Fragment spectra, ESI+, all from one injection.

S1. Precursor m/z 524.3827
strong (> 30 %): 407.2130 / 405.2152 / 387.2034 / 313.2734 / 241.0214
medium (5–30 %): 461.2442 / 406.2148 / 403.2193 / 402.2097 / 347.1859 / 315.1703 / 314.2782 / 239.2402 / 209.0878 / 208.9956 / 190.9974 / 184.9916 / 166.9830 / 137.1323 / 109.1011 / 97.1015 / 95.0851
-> Small ions: 97.1015 C7H13+. tR 8.1 min.

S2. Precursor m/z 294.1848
strong (> 30 %): 233.1351 [C18H17+ (*CCC=C1c2ccccc2CCc2ccccc21)] / 218.1093 / 205.0977 / 204.0942 / 192.0921 / 191.0862 [C15H11+] / 178.0788 / 155.0862 [C12H11+] / 117.0703 [C9H9+] / 105.0690 [C8H9+] / 91.0548 [C7H7+ benzyl/tropylium]
medium (5–30 %): 234.1337 / 230.9435 / 203.0877 / 130.9997 / 129.0711 [C10H9+] / 115.0546 [C9H7+] / 114.0984 / 111.0802 [C7H11O+] / 105.0916 / 103.0576 / 81.0317
-> [M+H]+ of C20H23NO, probably Amitriptylinoxide, C[N+](C)([O-])CCC=C1c2ccccc2CCc2ccccc21. tR 4.9 min.
Ranked candidates for C20H23NO [M+H]+: 76% Amitriptylinoxide, C[N+](C)([O-])CCC=C1c2ccccc2CCc2ccccc21 | 3% OCCNCCC=C1c2ccccc2CCc2ccccc21 (in silico) | 21% none of these

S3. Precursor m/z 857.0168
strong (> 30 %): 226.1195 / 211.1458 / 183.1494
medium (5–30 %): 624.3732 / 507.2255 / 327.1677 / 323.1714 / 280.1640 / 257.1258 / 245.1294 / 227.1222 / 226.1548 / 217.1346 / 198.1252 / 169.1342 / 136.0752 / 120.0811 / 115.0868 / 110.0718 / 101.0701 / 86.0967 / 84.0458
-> Small ions: 115.0868 C5H11N2O+, 101.0701 C4H9N2O+, 86.0967 C5H12N+, 84.0458 C4H6NO+. Possible markers: 84.0458 (glutamate or glutamine fragment). tR 5.0 min.

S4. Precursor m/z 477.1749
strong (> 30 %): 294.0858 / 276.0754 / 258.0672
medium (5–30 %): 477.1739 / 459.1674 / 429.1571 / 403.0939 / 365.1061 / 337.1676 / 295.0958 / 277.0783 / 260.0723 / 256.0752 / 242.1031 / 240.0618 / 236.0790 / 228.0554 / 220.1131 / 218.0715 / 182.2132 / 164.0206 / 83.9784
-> Losses from the precursor: H2O to 459.1674. tR 0.7 min.

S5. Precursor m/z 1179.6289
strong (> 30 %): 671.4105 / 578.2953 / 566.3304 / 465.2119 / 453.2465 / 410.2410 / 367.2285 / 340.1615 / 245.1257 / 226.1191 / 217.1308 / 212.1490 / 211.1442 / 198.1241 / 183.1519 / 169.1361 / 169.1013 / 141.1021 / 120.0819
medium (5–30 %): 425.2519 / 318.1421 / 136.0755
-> Small ions: 120.0819 C8H10N+. Possible markers: 120.0819 (phenylalanine immonium). tR 4.7 min.

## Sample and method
Source: Homo sapiens
Mass spectrometer: maXis
Material: breast milk
Method: RPLC positive mode, maXis impact HD
Project: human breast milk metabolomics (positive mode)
